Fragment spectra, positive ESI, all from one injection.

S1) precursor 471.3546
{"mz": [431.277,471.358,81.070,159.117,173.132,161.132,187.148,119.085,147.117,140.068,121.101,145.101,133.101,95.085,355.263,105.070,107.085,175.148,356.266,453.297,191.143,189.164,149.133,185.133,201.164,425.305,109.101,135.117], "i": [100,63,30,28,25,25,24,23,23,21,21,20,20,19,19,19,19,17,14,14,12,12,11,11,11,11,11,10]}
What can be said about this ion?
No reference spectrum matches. No formula scored well. Small ions: 173.132 C13H17+, 161.132 C12H17+, 159.117 C12H15+, 149.133 C11H17+, 147.117 C11H15+, 145.101 C11H13+, 135.117 C10H15+, 133.101 C10H13+, 121.101 C9H13+, 119.085 C9H11+, 109.101 C8H13+, 107.085 C8H11+, 105.070 C8H9+, 95.085 C7H11+, 81.070 C6H9+. Elutes at 4.5 min.

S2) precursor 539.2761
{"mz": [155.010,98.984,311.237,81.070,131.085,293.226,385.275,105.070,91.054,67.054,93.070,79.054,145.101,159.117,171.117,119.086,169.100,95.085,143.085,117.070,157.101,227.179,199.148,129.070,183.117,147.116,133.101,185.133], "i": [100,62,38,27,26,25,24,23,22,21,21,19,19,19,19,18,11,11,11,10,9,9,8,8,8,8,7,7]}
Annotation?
Tentatively the lipid LPG 22:6 (C28H45O9P, [M+H-H2O]+). Another ion of the same compound would help confirm this. (p = 0.54). Elutes at 6.2 min.
Fragment ions: 67.054 C5H7+; 79.054 C6H7+; 81.070 C6H9+; 91.054 C7H7+; 93.070 C7H9+; 95.085 C7H11+; 98.984 H4O4P+; 105.070 C8H9+; 117.070 C9H9+; 119.086 C9H11+; 129.070 C10H9+; 131.085 C10H11+; 133.101 C10H13+; 143.085 C11H11+; 145.101 C11H13+; 147.116 C11H15+; 155.010 C3H8O5P+; 157.101 C12H13+; 159.117 C12H15+; 169.100 C13H13+; 171.117 C13H15+; 183.117 C14H15+; 185.133 C14H17+; 199.148 C15H19+; 227.179 C17H23+; 293.226 C22H29+; 311.237 C22H31O+; 385.275 C25H37O3+ (C3H7O5P lost)

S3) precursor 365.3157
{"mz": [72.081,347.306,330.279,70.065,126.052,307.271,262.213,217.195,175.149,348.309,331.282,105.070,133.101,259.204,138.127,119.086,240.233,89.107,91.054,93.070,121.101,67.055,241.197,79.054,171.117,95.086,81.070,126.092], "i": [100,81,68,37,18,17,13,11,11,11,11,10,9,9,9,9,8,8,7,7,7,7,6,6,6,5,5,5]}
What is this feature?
Tentatively the lipid FA 18:3;O amide of putrescine (C22H40N2O2, [M+H]+). (p = 0.81). Elutes at 4.9 min.
Fragment ions: 67.055 C5H7+; 70.065 C4H8N+; 72.081 C4H10N+; 79.054 C6H7+; 81.070 C6H9+; 89.107 C4H13N2+; 91.054 C7H7+; 93.070 C7H9+; 95.086 C7H11+; 105.070 C8H9+; 119.086 C9H11+; 121.101 C9H13+; 126.092 C7H12NO+; 133.101 C10H13+; 138.127 C9H16N+; 171.117 C13H15+ (C9H26N2O2 lost); 175.149 C13H19+ (C9H22N2O2 lost); 217.195 C16H25+ (C6H16N2O2 lost); 240.233 C15H30NO+ (C7H11NO lost); 330.279 C22H36NO+ (H2O + NH3 lost); 347.306 C22H39N2O+ (H2O lost)

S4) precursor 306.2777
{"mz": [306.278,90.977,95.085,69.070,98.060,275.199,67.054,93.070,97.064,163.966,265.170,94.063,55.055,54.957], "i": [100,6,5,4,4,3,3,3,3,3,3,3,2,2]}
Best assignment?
Tentative composition C20H36NO+. (p = 0.70). Elutes at 5.8 min.
Fragment ions: 55.055 C4H7+; 67.054 C5H7+; 69.070 C5H9+; 93.070 C7H9+; 95.085 C7H11+; 97.064 C6H9O+; 98.060 C5H8NO+; 306.278 C20H36NO+ (precursor)

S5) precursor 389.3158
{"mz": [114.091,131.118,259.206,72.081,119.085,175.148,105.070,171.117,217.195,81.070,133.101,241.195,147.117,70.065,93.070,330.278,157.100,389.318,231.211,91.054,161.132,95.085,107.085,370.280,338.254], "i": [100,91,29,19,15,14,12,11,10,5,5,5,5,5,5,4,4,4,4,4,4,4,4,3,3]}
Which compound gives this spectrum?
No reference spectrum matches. Candidate ion formulas, none certain: C24H41N2O2+ 0.73. The first would be C24H40N2O2 as [M+H]+. If C24H41N2O2+: fragment formulas: 330.278 C22H36NO+, 259.206 C18H27O+, 241.195 C18H25+, 231.211 C17H27+, 217.195 C16H25+, 175.148 C13H19+, 171.117 C13H15+, 157.100 C12H13+, 147.117 C11H15+, 133.101 C10H13+, 131.118 C6H15N2O+, 119.085 C9H11+, 114.091 C6H12NO+, 105.070 C8H9+, 93.070 C7H9+, 81.070 C6H9+, 72.081 C4H10N+, 70.065 C4H8N+. Elutes at 5.6 min.

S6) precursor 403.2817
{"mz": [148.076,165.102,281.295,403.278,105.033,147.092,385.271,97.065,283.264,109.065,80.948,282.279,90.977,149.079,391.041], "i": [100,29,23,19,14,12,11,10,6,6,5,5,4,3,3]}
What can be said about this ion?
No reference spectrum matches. No formula scored well. Losses from the precursor: H2O to 385.271. Small ions: 165.102 C9H13N2O+, 147.092 C9H11N2+, 97.065 C6H9O+. Elutes at 7.9 min.

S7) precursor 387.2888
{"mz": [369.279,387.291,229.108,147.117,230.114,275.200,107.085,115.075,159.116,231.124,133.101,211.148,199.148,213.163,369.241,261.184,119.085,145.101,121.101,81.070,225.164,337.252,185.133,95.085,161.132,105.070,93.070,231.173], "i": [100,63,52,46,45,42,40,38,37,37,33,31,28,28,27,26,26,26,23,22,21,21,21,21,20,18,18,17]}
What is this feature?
Tentatively Cholic Acid, Methyl Ester, COC(=O)CCC(C)C1CCC2C3C(O)CC4CC(O)CCC4(C)C3CC(O)C12C or a related isomer (C25H42O5, [M+H-2H2O]+). (p = 0.56). Elutes at 5.1 min.
Chance of each structure for C25H42O5 [M+H-2H2O]+: 0.22 Cholic Acid, Methyl Ester, COC(=O)CCC(C)C1CCC2C3C(O)CC4CC(O)CCC4(C)C3CC(O)C12C; 0.04 COC(=O)CCC(C)C1CCC2C3CCC4(O)CC(O)CCC4(C)C3CC(O)C12C; 0.04 COC(=O)CCC(C)C1CCC2(O)C3C(O)CC4CC(O)CCC4(C)C3CCC12C; 0.03 COC(=O)CCC(C)C1CCC2(O)C3CCC4CC(O)CCC4(C)C3CC(O)C12C (in silico); 0.03 COC(=O)CCC(C)C1CC(O)C2C3C(O)CC4CC(O)CCC4(C)C3CCC12C; 0.64 other
Fragment ions: 81.070 C6H9+; 93.070 C7H9+; 95.085 C7H11+; 105.070 C8H9+; 107.085 C8H11+; 115.075 C6H11O2+; 119.085 C9H11+; 121.101 C9H13+; 133.101 C10H13+; 145.101 C11H13+; 147.117 C11H15+; 159.116 C12H15+; 161.132 C12H17+; 185.133 C14H17+; 199.148 C15H19+ (C10H20O3 lost); 211.148 C16H19+ (C9H20O3 lost); 213.163 C16H21+ (C9H18O3 lost); 225.164 C17H21+ (C8H18O3 lost); 231.173 C16H23O+ (C9H16O2 lost); 261.184 C17H25O2+ (C8H14O lost); 275.200 C18H27O2+ (C7H12O lost); 337.252 C24H33O+ (CH6O2 lost); 369.279 C25H37O2+ (H2O lost); 387.291 C25H39O3+ (precursor)

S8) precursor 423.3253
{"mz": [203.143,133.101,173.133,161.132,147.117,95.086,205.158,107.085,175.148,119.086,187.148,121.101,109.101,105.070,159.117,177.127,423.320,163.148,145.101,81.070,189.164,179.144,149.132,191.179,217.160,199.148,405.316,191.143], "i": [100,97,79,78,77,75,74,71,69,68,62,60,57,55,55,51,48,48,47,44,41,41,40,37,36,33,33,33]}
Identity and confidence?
Ion formula C29H43O2+; adduct and structure open. A better scan would help confirm this. (p = 0.92). Elutes at 7.2 min.
Fragment ions: 81.070 C6H9+; 95.086 C7H11+; 105.070 C8H9+; 107.085 C8H11+; 109.101 C8H13+; 119.086 C9H11+; 121.101 C9H13+; 133.101 C10H13+; 145.101 C11H13+; 147.117 C11H15+; 149.132 C11H17+; 159.117 C12H15+; 161.132 C12H17+; 163.148 C12H19+; 173.133 C13H17+; 175.148 C13H19+; 177.127 C12H17O+; 179.144 C12H19O+; 187.148 C14H19+; 189.164 C14H21+; 191.143 C13H19O+; 191.179 C14H23+; 199.148 C15H19+; 203.143 C14H19O+; 205.158 C14H21O+; 217.160 C15H21O+; 405.316 C29H41O+ (H2O lost)

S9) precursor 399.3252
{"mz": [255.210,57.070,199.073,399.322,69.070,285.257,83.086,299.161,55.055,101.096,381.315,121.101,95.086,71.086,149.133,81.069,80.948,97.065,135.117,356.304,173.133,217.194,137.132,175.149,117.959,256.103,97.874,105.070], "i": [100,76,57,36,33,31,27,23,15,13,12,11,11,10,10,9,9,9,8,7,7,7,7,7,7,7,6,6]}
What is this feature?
Ion C27H43O2+, likely [M+H]+ of C27H42O2; structure open. (p = 0.70). Elutes at 8.3 min.
Chance of each structure for C27H42O2 [M+H]+: 0.30 CC1CCC2(OC1)OC1C=C3C4CCC5CCCCC5(C)C4CCC3(C)C1C2C; 0.70 other
Fragment ions: 55.055 C4H7+; 57.070 C4H9+; 69.070 C5H9+; 71.086 C5H11+; 81.069 C6H9+; 83.086 C6H11+; 95.086 C7H11+; 97.065 C6H9O+; 101.096 C6H13O+; 105.070 C8H9+; 121.101 C9H13+; 135.117 C10H15+; 137.132 C10H17+; 149.133 C11H17+; 173.133 C13H17+; 175.149 C13H19+; 217.194 C16H25+ (C11H18O2 lost); 255.210 C19H27+ (C8H16O2 lost); 285.257 C21H33+ (C6H10O2 lost); 381.315 C27H41O+ (H2O lost); 399.322 C27H43O2+ (precursor)

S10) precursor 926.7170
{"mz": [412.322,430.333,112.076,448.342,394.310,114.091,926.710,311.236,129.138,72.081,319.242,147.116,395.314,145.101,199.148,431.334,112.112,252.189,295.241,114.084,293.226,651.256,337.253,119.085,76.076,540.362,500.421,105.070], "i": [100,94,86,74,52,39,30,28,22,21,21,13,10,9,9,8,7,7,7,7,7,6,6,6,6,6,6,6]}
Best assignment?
Tentative composition C55H96N3O8+. (p = 0.56). Elutes at 5.2 min.
Chance of each structure for C55H95N3O8 [M+H]+: 0.45 CC(CCC(=O)NCCCCNCCCNC(=O)CCC(C)C1CCC2C3C(O)CC4CC(O)CCC4(C)C3CC(O)C12C)C1CCC2C3C(O)CC4CC(O)CCC4(C)C3CC(O)C12C; 0.55 other
Fragment ions: 72.081 C4H10N+; 76.076 C3H10NO+; 105.070 C8H9+; 112.076 C6H10NO+; 112.112 C7H14N+; 114.091 C6H12NO+; 119.085 C9H11+; 129.138 C7H17N2+; 145.101 C11H13+; 147.116 C11H15+; 199.148 C15H19+; 293.226 C22H29+; 295.241 C22H31+; 311.236 C22H31O+; 319.242 C24H31+; 337.253 C24H33O+; 394.310 C27H40NO+; 412.322 C27H42NO2+; 430.333 C27H44NO3+; 448.342 C27H46NO4+; 500.421 C31H54N3O2+; 540.362 C28H50N3O7+; 926.710 C55H96N3O8+ (precursor)

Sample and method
Species: Mus musculus
Instrument: Q Exactive
Study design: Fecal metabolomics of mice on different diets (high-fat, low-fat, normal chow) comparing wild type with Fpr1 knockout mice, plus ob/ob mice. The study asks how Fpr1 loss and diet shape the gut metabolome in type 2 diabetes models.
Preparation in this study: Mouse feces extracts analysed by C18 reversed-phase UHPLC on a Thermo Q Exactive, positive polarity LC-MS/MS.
Sample: genotype: wild type; material: feces; medium: normal chow diet
Dataset: SEED - Fpr1
Repository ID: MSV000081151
